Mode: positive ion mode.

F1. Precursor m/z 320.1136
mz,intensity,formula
84.960,239,
103.055,157,C8H7+
109.019,104,
123.042,63,
131.051,258,C9H7O+
136.972,35,
139.041,46,C7H7O3+
149.060,999,C9H9O2+
149.101,64,
150.050,61,
156.011,77,
170.841,66,
177.053,209,
178.017,33,
178.063,60,
180.985,120,
181.993,33,
182.985,73,
198.995,147,
200.001,130,
241.001,65,
241.997,58,
267.058,45,
285.085,123,
303.084,127,C16H15O6+
Assignment: Best ion formula, uncertain: C16H18NO6+. Estimated probability 0.89. Retention 96 s.

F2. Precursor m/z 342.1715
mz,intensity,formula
165.073,64,
167.085,60,C13H11+
191.081,111,
193.062,79,
194.074,135,
207.086,83,
208.090,116,
209.100,104,
218.073,54,
219.082,87,
221.058,65,
222.068,351,
223.074,122,C15H11O2+
233.057,90,
235.078,75,
236.085,131,
237.095,240,
238.091,111,
250.052,56,
251.071,133,
253.084,50,C16H13O3+
265.087,904,C17H13O3+
282.086,286,
283.091,135,
297.116,951,C18H17O4+
298.114,189,
299.127,123,C18H19O4+
342.171,999,precursor
Assignment: The ion is C20H24NO4+. Class: Aporphines. Estimated probability 1.00. Retention 117 s.
Possible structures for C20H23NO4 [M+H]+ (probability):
- 30% Magnoflorine, COc1cc2c3c(c1[O-])-c1c(ccc(OC)c1O)CC3[N+](C)(C)CC2
- 70% none of these

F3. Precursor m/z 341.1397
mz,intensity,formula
103.051,34,
105.043,24,
121.038,25,
128.068,25,
137.023,70,C7H5O3+
151.039,26,
155.084,30,
156.093,37,
165.068,79,
166.080,22,
171.078,23,
182.074,38,
183.082,83,C13H11O+
193.073,27,
211.078,79,C14H11O2+
215.027,28,
221.064,22,
224.047,21,
238.061,21,
239.070,267,C15H11O3+
240.070,65,
241.050,30,
255.068,85,C15H11O4+
267.066,999,C16H11O4+
268.064,30,
281.079,48,C17H13O4+
322.112,54,
323.126,277,C20H19O4+
Assignment: Ion C20H21O5+, likely [M+H]+ of C20H20O5; structure open. Estimated probability 0.75. Retention 162 s.

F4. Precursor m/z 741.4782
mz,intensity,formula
81.068,274,
95.086,234,C7H11+
97.063,199,
107.086,394,C8H11+
109.063,257,
109.101,999,C8H13+
111.043,339,C6H7O2+
119.084,317,C9H11+
121.101,888,C9H13+
123.082,480,C8H11O+
125.095,302,C8H13O+
135.116,272,C10H15+
137.131,387,C10H17+
145.101,316,C11H13+
147.117,302,C11H15+
149.130,390,
150.134,175,
163.112,180,C11H15O+
165.129,295,C11H17O+
173.134,250,C13H17+
175.144,226,
181.086,245,C10H13O3+
187.145,197,
189.163,163,C14H21+
193.119,162,
299.196,236,
335.221,439,C20H31O4+
353.230,246,
Assignment: Best ion formula, uncertain: C40H69O12+. Estimated probability 0.52. Retention 184 s.

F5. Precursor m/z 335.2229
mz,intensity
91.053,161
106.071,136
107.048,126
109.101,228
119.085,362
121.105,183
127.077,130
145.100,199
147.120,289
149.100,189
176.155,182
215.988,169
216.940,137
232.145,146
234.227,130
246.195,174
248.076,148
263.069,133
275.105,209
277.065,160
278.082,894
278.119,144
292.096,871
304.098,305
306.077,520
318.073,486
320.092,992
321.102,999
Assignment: The ion is C20H31O4+. A better scan would help confirm this. Much of the strong signal is not assigned to this ion. Retention 184 s.

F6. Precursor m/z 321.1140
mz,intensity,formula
83.868,45,
128.065,40,
137.023,499,C7H5O3+
138.026,69,
144.058,70,
145.066,52,C10H9O+
152.064,86,
155.082,48,
163.042,64,
170.073,39,
175.029,51,
178.084,40,
180.989,50,
183.082,60,C13H11O+
184.050,70,
195.084,88,
221.067,48,
223.071,74,
251.070,52,C16H11O3+
255.064,45,C15H11O4+
260.084,57,
263.070,72,C17H11O3+
279.080,49,
287.071,51,C19H11O3+
303.101,81,C20H15O3+
305.091,65,
306.088,181,
321.116,999,precursor
Assignment: [M+H]+ of C20H16O4; a weak lead is Corylin, CC1(C)C=Cc2cc(-c3coc4cc(O)ccc4c3=O)ccc2O1 or something close to it. Estimated probability 0.61. Retention 208 s.
Possible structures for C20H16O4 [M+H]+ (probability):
- 41% Corylin, CC1(C)C=Cc2cc(-c3coc4cc(O)ccc4c3=O)ccc2O1
- 59% none of these

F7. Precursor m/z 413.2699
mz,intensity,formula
73.030,14,
81.032,38,
109.031,19,
131.051,16,
177.018,279,C9H5O4+
178.026,49,
184.124,20,
191.074,17,
195.029,298,
196.037,28,
215.076,56,
231.105,16,
232.035,21,
233.028,12,
233.082,999,C13H13O4+
234.079,53,
289.091,21,
289.145,344,C17H21O4+
290.144,32,
Assignment: Best ion formula, uncertain: C26H37O4+. Estimated probability 0.86. Retention 262 s.
Possible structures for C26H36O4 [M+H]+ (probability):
- 14% CC(C)=CCC1=C2OC(C)(C)C=CC2(CC=C(C)C)C(=O)C(C(=O)CC(C)C)=C1O
- 4% CCC(C)C(=O)C1=C(O)C(CC=C(C)C)=C2OC(C)(C)C=CC2(CC=C(C)C)C1=O (in silico)
- 82% none of these

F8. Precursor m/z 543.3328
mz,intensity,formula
137.135,64,
177.056,56,C10H9O3+
189.058,147,
193.084,77,C11H13O3+
195.029,78,C9H7O5+
205.049,275,C11H9O4+
207.063,62,
219.065,307,C12H11O4+
231.067,142,C13H11O4+
231.106,64,
247.093,260,
249.079,166,C13H13O5+
273.115,397,C16H17O4+
275.127,127,C16H19O4+
276.131,87,
289.104,152,C23H13+
291.123,635,C16H19O5+
307.134,59,
315.124,88,C18H19O5+
333.136,763,C18H21O6+
334.135,87,
335.151,138,C18H23O6+
351.147,999,C18H23O7+
352.152,163,
355.231,81,C23H31O3+
439.253,68,C27H35O5+
457.265,159,
475.273,358,C27H39O7+
Assignment: Ion C32H47O7+, likely [M+H]+ of C32H46O7; structure open. A better scan would help confirm this. Estimated probability 0.79. Retention 265 s.

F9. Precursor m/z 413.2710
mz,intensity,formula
81.035,28,
109.025,36,
125.851,13,
131.017,19,
131.897,28,
135.008,23,
136.988,30,
149.025,19,
163.033,29,
177.017,496,C9H5O4+
178.020,44,
180.023,17,
187.080,25,
191.036,21,
191.063,17,
195.029,580,
196.007,15,
196.031,60,
205.089,16,
210.018,33,
216.070,17,
232.048,18,
233.082,999,C13H13O4+
234.084,72,
289.142,501,C17H21O4+
290.149,85,
301.149,14,
396.318,13,
Assignment: Best ion formula, uncertain: C26H37O4+. Estimated probability 0.86. Retention 267 s.
Possible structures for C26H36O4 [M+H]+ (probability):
- 14% CC(C)=CCC1=C2OC(C)(C)C=CC2(CC=C(C)C)C(=O)C(C(=O)CC(C)C)=C1O
- 4% CCC(C)C(=O)C1=C(O)C(CC=C(C)C)=C2OC(C)(C)C=CC2(CC=C(C)C)C1=O (in silico)
- 82% none of these

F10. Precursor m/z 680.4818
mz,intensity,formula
147.119,57,C11H15+
148.124,34,
251.033,30,
269.058,29,
307.110,45,
327.080,247,
328.081,40,
363.172,41,
383.139,358,C22H24O4P+
384.138,38,
414.225,20,
439.147,32,
439.204,533,C26H32O4P+
439.342,33,
440.203,96,C25H31NO4P+
495.266,693,C30H40O4P+
496.270,222,
497.266,36,
542.990,21,
551.328,527,C34H48O4P+
551.412,20,
552.331,75,
607.389,537,C38H56O4P+
608.387,133,C37H55NO4P+
609.400,47,
663.455,999,C42H64O4P+
664.027,29,
664.461,400,
Assignment: Likely Tris(2,4-di-tert-butylphenyl)phosphate, CC(C)(C)c1ccc(OP(=O)(Oc2ccc(C(C)(C)C)cc2C(C)(C)C)Oc2ccc(C(C)(C)C)cc2C(C)(C)C)c(C(C)(C)C)c1 (C42H63O4P, [M+NH4]+). Class: Organic phosphoric acids and derivatives. Estimated probability 0.84. Retention 415 s.
Possible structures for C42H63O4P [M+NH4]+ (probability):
- 84% Tris(2,4-di-tert-butylphenyl)phosphate, CC(C)(C)c1ccc(OP(=O)(Oc2ccc(C(C)(C)C)cc2C(C)(C)C)Oc2ccc(C(C)(C)C)cc2C(C)(C)C)c(C(C)(C)C)c1
- 16% none of these

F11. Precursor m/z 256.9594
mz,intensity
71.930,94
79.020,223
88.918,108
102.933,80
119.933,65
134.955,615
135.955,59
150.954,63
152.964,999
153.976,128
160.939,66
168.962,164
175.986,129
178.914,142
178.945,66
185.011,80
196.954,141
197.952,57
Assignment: Reads as inorganic or metal-containing ion. Estimated probability 0.80. Retention 478 s.

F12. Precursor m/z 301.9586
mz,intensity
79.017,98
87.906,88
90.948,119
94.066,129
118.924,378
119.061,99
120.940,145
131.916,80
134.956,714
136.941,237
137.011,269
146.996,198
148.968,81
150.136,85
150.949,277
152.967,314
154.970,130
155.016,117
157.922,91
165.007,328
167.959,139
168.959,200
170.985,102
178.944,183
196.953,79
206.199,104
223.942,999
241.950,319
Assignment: Reads as inorganic or metal-containing ion. A better scan would help confirm this. Estimated probability 0.75. Retention 481 s.

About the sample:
Instrument: Maxis II HD Bruker q-TOF
Preparation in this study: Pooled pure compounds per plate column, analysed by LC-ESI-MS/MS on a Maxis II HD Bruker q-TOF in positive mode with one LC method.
Study design: A spectral library of natural product standards from the NIH NGC collection, analysed by untargeted LC-MS/MS in positive ionization mode. Each run is a pooled well of pure compounds from a 96-well plate, so there are no experimental groups to compare.
Sample metadata: material: 2-(2,4-dihydroxyphenyl)-3,5,7-trihydroxychromen-4-one; run type: standard
Data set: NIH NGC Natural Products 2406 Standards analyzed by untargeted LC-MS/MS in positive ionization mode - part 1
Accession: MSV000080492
